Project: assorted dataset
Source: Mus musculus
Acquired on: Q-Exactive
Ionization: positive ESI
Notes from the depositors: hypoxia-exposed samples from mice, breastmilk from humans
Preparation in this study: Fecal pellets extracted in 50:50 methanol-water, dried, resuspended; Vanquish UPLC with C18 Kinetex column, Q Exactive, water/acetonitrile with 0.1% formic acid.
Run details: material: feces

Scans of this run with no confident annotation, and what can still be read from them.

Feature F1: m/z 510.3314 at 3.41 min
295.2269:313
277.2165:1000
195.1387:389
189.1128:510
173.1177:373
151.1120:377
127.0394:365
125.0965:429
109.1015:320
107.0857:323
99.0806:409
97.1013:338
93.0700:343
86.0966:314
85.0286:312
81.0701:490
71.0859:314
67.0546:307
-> Low-mass fragments fit 173.1177 C9H17O3+, 151.1120 C10H15O+, 127.0394 C6H7O3+, 125.0965 C8H13O+, 109.1015 C8H13+, 107.0857 C8H11+, 99.0806 C6H11O+, 97.1013 C7H13+, 93.0700 C7H9+, 86.0966 C5H12N+, 85.0286 C4H5O2+, 81.0701 C6H9+, 71.0859 C5H11+, 67.0546 C5H7+. Commonly read as 86.0966 (leucine or isoleucine immonium), though other structures fit. No confident formula. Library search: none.

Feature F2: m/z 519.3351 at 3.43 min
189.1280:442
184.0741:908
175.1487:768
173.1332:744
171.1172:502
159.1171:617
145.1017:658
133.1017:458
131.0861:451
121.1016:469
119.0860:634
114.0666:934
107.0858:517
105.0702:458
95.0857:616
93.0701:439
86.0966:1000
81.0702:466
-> Low-mass fragments fit 173.1332 C13H17+, 171.1172 C13H15+, 159.1171 C12H15+, 145.1017 C11H13+, 133.1017 C10H13+, 131.0861 C10H11+, 119.0860 C9H11+, 114.0666 C4H8N3O+, 107.0858 C8H11+, 105.0702 C8H9+, 95.0857 C7H11+, 93.0701 C7H9+, 86.0966 C5H12N+, 81.0702 C6H9+. No confident formula. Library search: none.

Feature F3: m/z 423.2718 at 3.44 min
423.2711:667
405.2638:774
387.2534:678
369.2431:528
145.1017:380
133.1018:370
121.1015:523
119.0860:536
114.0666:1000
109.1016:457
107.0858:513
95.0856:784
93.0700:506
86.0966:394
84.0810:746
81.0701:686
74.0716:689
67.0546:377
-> Low-mass fragments fit 145.1017 C11H13+, 133.1018 C10H13+, 119.0860 C9H11+, 114.0666 C4H8N3O+, 109.1016 C8H13+, 107.0858 C8H11+, 95.0856 C7H11+, 93.0700 C7H9+, 86.0966 C5H12N+, 84.0810 C5H10N+, 81.0701 C6H9+, 74.0716 C2H8N3+, 67.0546 C5H7+. Commonly read as 86.0966 (leucine or isoleucine immonium), 84.0810 (lysine or pipecolate immonium), though other structures fit. No confident formula. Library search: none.
